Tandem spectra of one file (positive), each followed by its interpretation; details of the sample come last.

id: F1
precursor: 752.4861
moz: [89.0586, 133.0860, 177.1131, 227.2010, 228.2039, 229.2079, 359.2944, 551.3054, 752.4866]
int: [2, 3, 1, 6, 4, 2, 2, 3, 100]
Low-mass fragments fit 133.0860 C6H13O3+, 89.0586 C4H9O2+. Elutes at 381 s.

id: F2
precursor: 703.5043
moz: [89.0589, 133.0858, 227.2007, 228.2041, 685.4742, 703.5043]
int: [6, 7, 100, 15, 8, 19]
Ion formula probably C34H72NO13+. What was isolated is the M+1 isotope of that ion. Confidence 0.66. Elutes at 380 s.

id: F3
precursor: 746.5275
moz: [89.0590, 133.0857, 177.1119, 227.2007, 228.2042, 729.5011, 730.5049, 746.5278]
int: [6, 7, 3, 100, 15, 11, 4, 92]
ion: ["C4H9O2+", "C6H13O3+", null, "C14H27O2+", null, "C36H73O14+ loss of NH3", null, "C36H76NO14+ (precursor)"]
[M+NH4]+ of C36H72O14; probably CCCCCCCCCCCC(=O)OCCOCCOCCOCCOCCOCCOCCOCCOCCOCCOCCOCCO or a near isomer. Class: Fatty Acyls. Confidence 0.72. Elutes at 380 s.
Possible structures for C36H72O14 [M+NH4]+ (probability): 0.72 CCCCCCCCCCCC(=O)OCCOCCOCCOCCOCCOCCOCCOCCOCCOCCOCCOCCO; 0.28 something else

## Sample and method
Species: Homo sapiens
MS platform: maXis
Study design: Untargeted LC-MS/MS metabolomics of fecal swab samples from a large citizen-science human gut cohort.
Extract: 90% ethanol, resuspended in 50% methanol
Material: feces
Data set: AmericanGut3K dataset
Keywords: Fecal
Accession: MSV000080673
